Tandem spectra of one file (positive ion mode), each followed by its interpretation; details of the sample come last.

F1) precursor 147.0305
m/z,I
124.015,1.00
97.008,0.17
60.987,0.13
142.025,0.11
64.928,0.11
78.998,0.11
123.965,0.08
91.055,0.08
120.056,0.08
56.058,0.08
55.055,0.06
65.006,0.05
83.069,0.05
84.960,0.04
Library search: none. Formula: undetermined. Small ions: 55.055 C4H7+. tR 0.3 min.

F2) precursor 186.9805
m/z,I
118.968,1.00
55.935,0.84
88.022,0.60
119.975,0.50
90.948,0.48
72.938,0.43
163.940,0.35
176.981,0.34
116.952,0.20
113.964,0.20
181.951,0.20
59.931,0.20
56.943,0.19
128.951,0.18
Likely inorganic or metal-containing ion. tR 1.5 min.

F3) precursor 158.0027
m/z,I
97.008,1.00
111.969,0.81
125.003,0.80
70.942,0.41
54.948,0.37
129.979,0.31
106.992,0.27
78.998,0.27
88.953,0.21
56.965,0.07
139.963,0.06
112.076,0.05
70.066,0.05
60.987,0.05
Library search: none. Formula: undetermined. tR 1.5 min.

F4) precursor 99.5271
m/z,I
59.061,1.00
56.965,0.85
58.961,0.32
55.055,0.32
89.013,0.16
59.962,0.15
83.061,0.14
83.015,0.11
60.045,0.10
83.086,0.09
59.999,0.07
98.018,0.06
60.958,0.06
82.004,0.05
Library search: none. Formula: undetermined. tR 1.7 min.

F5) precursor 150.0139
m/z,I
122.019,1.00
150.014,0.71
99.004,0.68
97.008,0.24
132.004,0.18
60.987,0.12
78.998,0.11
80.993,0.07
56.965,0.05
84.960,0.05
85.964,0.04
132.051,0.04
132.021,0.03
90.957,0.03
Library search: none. Formula: undetermined. Neutral losses: H2O to 132.004, CO to 122.019. tR 2.0 min.

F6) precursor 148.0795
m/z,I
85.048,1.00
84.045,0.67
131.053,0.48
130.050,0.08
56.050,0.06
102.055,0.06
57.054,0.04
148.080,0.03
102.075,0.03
Composition C5H11N2O3+; not identified further. The selected precursor is its M+1 isotope peak. tR 2.1 min.

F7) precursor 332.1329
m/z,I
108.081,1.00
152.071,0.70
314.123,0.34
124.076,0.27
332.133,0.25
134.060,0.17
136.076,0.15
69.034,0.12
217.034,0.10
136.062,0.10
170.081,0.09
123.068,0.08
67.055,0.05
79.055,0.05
Tentatively Pyridoxine + O-Hex, Cc1ncc(COC2OC(CO)C(O)C(O)C2O)c(CO)c1O or a related isomer (C14H21NO8, [M+H]+). tR 2.5 min.
Peaks:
332.133: C14H22NO8+ precursor
314.123: C14H20NO7+ (loss of H2O)
217.034: C8H9O7+
170.081: C8H12NO3+
152.071: C8H10NO2+
136.076: C8H10NO+
134.060: C8H8NO+
124.076: C7H10NO+
108.081: C7H10N+
79.055: C6H7+
69.034: C4H5O+
67.055: C5H7+
Possible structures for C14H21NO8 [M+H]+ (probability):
Pyridoxine + O-Hex, Cc1ncc(COC2OC(CO)C(O)C(O)C2O)c(CO)c1O (0.12)
Cc1ncc(COCC2OC(O)C(O)C(O)C2O)c(CO)c1O (0.06)
Cc1ncc(COC2(CO)OC(CO)C(O)C2O)c(CO)c1O (0.04)
not listed (0.78)

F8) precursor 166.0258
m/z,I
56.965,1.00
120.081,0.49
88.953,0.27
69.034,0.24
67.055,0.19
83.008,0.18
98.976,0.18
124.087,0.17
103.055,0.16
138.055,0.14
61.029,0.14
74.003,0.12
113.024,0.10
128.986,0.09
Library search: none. Formula: undetermined. Small ions: 113.024 C5H5O3+, 69.034 C4H5O+, 61.029 C2H5O2+. tR 2.9 min.

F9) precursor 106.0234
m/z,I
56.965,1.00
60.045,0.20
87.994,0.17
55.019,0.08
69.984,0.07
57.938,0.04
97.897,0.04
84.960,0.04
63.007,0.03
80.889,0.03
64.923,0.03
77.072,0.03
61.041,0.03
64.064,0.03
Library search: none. Formula: undetermined. tR 3.8 min.

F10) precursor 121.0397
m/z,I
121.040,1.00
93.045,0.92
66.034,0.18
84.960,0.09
Likely formula C6H4N2O ([M+H]+, ion C6H5N2O+). tR 4.5 min.
Peaks:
121.040: C6H5N2O+ precursor
93.045: C5H5N2+ (loss of CO)
66.034: C4H4N+ (loss of C2HNO)

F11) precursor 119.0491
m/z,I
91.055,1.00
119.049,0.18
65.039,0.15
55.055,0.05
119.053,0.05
Tentative composition C8H7O+. May be an in-source fragment. tR 4.6 min.
Peaks:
119.049: C8H7O+ precursor
91.055: C7H7+ (loss of CO)
65.039: C5H5+ (loss of C3H2O)

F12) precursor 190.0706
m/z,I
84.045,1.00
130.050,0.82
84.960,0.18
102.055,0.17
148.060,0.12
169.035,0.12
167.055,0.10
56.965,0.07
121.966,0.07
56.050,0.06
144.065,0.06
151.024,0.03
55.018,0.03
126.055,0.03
[M+H]+ of C7H11NO5; best candidate, uncertain: N-acetyl-dl-glutamic acid, CC(=O)NC(CCC(=O)O)C(=O)O. Class: Carboxylic acids and derivatives. tR 4.6 min.
Peaks:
148.060: C5H10NO4+ (loss of C2H2O)
144.065: C6H10NO3+ (loss of CH2O2)
130.050: C5H8NO3+ (loss of C2H4O2)
102.055: C4H8NO2+ (loss of C3H4O3)
84.045: C4H6NO+
56.050: C3H6N+
Possible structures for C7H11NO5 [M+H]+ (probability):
N-acetyl-dl-glutamic acid, CC(=O)NC(CCC(=O)O)C(=O)O (0.61)
not listed (0.39)

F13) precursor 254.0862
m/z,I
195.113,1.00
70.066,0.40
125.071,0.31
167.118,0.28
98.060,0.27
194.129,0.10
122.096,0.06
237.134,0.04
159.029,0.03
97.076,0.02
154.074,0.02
Tentative composition C8H16NO8+. Another ion of the same compound would help confirm this. Some main peaks are unassigned, so the spectrum may be mixed. tR 4.6 min.

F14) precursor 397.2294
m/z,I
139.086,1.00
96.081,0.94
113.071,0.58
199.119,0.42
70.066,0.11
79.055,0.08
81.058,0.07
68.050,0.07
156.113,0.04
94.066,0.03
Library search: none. Formula: undetermined. Small ions: 113.071 C5H9N2O+, 96.081 C6H10N+, 79.055 C6H7+, 70.066 C4H8N+, 68.050 C4H6N+. tR 4.7 min.

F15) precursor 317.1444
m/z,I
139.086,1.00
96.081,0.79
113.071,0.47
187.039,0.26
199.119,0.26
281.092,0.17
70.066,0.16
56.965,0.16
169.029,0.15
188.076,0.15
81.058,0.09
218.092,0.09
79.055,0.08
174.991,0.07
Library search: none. Candidate ion formulas, none certain: C12H21N4O6+ 0.12. Small ions: 113.071 C5H9N2O+, 96.081 C6H10N+, 79.055 C6H7+, 70.066 C4H8N+. Commonly read as 70.066 (proline immonium), though other structures fit. tR 4.7 min.

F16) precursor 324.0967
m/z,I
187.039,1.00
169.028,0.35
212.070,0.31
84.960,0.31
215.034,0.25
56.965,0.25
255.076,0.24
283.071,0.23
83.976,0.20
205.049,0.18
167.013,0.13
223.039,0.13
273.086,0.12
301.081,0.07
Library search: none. Candidate ion formulas, none certain: C17H14N3O4+ 0.16. tR 4.7 min.

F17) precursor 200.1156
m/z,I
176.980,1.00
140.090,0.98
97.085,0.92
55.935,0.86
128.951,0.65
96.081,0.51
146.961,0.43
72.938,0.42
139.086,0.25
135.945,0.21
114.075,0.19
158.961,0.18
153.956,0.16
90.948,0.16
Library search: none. Formula: undetermined. Small ions: 96.081 C6H10N+. tR 4.8 min.

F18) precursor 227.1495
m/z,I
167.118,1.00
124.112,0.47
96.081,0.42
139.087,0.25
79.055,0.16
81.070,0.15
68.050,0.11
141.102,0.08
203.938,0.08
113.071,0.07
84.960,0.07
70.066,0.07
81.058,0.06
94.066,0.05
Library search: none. Candidate ion formulas, none certain: C10H19N4O2+ 0.28. Small ions: 124.112 C8H14N+, 113.071 C5H9N2O+, 96.081 C6H10N+, 94.066 C6H8N+, 70.066 C4H8N+, 68.050 C4H6N+. tR 5.7 min.

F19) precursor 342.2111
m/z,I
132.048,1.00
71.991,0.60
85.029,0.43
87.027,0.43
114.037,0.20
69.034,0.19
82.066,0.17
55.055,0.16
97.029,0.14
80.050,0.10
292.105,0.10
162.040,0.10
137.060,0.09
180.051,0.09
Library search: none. Formula: undetermined. Small ions: 97.029 C5H5O2+, 85.029 C4H5O2+, 82.066 C5H8N+, 80.050 C5H6N+, 69.034 C4H5O+, 55.055 C4H7+. tR 6.1 min.

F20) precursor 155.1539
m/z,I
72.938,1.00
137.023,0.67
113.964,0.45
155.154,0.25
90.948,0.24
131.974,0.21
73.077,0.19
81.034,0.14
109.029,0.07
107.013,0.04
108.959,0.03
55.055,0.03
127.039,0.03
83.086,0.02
Composition C9H19N2+; not identified further. Another ion of the same compound would help confirm this. Some main peaks are unassigned, so the spectrum may be mixed. tR 6.3 min.

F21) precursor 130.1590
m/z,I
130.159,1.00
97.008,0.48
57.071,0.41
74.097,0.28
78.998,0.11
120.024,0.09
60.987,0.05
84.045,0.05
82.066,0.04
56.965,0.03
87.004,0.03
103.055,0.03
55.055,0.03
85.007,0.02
Tentative composition C8H20N+. tR 6.3 min.

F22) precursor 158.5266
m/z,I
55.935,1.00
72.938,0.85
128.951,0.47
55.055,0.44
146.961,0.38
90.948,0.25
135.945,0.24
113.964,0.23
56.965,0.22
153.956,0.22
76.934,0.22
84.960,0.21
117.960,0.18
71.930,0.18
Likely inorganic or metal-containing ion. tR 8.4 min.

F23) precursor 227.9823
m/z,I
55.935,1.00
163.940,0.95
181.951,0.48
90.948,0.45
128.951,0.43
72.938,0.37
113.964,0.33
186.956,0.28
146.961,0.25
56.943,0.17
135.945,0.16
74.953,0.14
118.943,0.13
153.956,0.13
Likely inorganic or metal-containing ion. tR 9.5 min.

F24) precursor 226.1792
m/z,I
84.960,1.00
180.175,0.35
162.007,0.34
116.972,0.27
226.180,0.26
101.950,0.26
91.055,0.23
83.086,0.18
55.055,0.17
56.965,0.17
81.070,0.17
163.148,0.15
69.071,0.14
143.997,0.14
Tentative composition C13H24NO2+. This spectrum alone may not be enough to confirm it. Some main peaks are unassigned, so the spectrum may be mixed. tR 10.3 min.

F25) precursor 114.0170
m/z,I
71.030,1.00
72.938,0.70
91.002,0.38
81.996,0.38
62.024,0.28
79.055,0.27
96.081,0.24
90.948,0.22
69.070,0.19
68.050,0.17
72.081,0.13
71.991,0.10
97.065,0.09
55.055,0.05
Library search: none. Formula: undetermined. tR 10.3 min.

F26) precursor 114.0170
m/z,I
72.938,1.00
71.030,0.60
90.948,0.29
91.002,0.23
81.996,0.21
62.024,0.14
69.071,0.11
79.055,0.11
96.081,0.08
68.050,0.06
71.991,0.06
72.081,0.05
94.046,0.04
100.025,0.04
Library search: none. Formula: undetermined. tR 11.0 min.

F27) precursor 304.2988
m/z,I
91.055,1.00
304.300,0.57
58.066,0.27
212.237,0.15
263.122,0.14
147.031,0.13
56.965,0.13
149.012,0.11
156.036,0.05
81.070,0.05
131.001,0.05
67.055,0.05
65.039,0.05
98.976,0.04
Likely Benzododecinium, CCCCCCCCCCCC[N+](C)(C)Cc1ccccc1 or a close isomer (C21H38N, [M]+). tR 12.7 min.
Peaks:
304.300: C21H38N+ precursor
212.237: C14H30N+ (loss of C7H8)
91.055: C7H7+
81.070: C6H9+
67.055: C5H7+
65.039: C5H5+
58.066: C3H8N+
Possible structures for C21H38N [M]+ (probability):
Benzododecinium, CCCCCCCCCCCC[N+](C)(C)Cc1ccccc1 (0.44)
not listed (0.56)

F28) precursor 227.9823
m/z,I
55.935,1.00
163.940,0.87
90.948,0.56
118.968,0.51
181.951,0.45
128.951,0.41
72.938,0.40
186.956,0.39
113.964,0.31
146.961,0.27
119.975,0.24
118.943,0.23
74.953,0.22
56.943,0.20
Likely inorganic or metal-containing ion. tR 12.8 min.

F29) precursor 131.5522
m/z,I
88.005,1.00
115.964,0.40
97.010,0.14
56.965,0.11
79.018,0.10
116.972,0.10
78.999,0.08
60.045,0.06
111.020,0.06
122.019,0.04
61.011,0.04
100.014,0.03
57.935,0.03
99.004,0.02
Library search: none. Formula: undetermined. tR 12.9 min.

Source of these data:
Organism: Arabidopsis thaliana
Instrument: Q Exactive
Material: leaves
Extract: methanol-water (1:1)
Treatment: wounding
Method: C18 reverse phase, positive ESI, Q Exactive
Time: 6 h after wounding
Genotype: wild type (Col)
Setting: far-red enriched light
Study: Athaliana WT mutant 0-6h positive mode
